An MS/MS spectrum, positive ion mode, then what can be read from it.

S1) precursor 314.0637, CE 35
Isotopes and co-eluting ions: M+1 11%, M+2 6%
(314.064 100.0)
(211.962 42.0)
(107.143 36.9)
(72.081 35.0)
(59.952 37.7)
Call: Tentative composition C11H17KNO7+. Another ion of the same compound would help confirm this. Eluted at 266 s.

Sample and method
Source: Vibrio cholerae
Acquired on: Thermo Fusion Orbitrap
Sample: material: bacterial cells; method: rp pos; strain: N16961 background
Project: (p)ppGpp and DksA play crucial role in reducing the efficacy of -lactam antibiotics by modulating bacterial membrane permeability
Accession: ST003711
